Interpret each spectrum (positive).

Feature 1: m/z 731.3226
199.0206 100 C6H8NaO6+
377.1558 60
378.1603 12
181.0107 8 C6H6NaO5+
200.0226 6
411.1346 3
141.0152 2
Annotation: Tentative composition C36H52NaO14+. Estimated probability 0.79. RT = 4.5 min

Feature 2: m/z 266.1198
248.1095 100 C14H18NOS+ loss of H2O
233.0860 45 C13H15NOS+•
218.0634 32 C12H12NOS+ loss of C2H8O
249.1118 15
232.0777 11 C13H14NOS+ loss of CH6O
205.0542 7
237.0970 6
177.0340 6
219.0659 5
186.0384 4
217.0564 3
204.0458 3
190.0275 3
150.0125 3
234.0834 3
220.0620 3
250.1153 3
192.0520 3
Annotation: Likely formula C14H19NO2S ([M+H]+, ion C14H20NO2S+). Estimated probability 0.86. RT = 4.8 min

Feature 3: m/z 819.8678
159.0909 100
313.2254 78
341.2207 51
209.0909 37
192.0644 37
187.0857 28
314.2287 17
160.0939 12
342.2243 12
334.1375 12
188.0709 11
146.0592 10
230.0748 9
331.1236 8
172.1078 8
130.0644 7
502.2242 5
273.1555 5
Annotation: Low-mass fragments fit 159.0909 C10H11N2+, 130.0644 C9H8N+. Commonly read as 159.0909 (tryptophan immonium), though other structures fit. No confident formula. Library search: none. RT = 4.9 min

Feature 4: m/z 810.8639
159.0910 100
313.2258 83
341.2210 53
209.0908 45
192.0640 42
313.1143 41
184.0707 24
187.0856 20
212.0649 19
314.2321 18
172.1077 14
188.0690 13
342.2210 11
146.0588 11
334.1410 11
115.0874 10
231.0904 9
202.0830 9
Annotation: Low-mass fragments fit 159.0910 C10H11N2+. Commonly read as 159.0910 (tryptophan immonium), though other structures fit. No confident formula. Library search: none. RT = 5.0 min

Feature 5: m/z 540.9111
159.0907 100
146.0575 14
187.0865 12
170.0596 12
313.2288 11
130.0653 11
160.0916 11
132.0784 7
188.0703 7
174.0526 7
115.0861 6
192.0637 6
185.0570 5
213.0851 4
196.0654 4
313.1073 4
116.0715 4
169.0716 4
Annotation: Low-mass fragments fit 159.0907 C10H11N2+, 130.0653 C9H8N+, 115.0861 C5H11N2O+. Commonly read as 159.0907 (tryptophan immonium), though other structures fit. No confident formula. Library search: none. RT = 5.0 min

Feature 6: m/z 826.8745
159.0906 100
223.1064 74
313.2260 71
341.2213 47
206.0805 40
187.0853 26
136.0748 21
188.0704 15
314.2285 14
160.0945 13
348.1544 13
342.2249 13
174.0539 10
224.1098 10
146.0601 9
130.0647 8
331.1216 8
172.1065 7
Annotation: Low-mass fragments fit 159.0906 C10H11N2+, 130.0647 C9H8N+. Commonly read as 159.0906 (tryptophan immonium), though other structures fit. No confident formula. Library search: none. RT = 5.1 min

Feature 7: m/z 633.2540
299.1368 100 C17H19N2O3+
633.2531 18 C33H37N4O9+ precursor
427.1490 17 C22H23N2O7+
300.1420 16
301.1154 16 C16H17N2O4+
429.1683 12 C27H25O5+
327.1337 11 C18H19N2O4+
255.1113 8 C15H15N2O2+
205.0948 7
271.1430 7 C16H19N2O2+
271.1054 7 C15H15N2O3+
281.1279 6 C17H17N2O2+
399.1550 6
313.1514 5
286.1252 5
411.1562 5 C27H23O4+
285.1214 5 C16H17N2O3+
227.1147 5
Annotation: Tentative composition C33H37N4O9+. Estimated probability 0.66. RT = 5.1 min

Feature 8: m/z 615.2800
313.1535 100 C18H21N2O3+
314.1583 29
299.1365 22 C17H19N2O3+
285.1220 14 C16H17N2O3+
315.1676 9 C18H23N2O3+
255.1132 6 C15H15N2O2+
303.1304 5
243.1135 5
241.1319 4 C15H17N2O+
300.1422 4
239.1164 4
271.1413 3
317.1514 3
256.1161 3
226.0997 3
301.1394 3
225.1014 2
227.1176 2
Annotation: Tentative composition C34H39N4O7+. Estimated probability 0.61. RT = 5.1 min

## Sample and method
Species: Homo sapiens
MS platform: maXis
Study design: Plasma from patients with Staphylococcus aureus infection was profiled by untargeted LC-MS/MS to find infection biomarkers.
Material: plasma
Project: S aureus infection biomarkers
MassIVE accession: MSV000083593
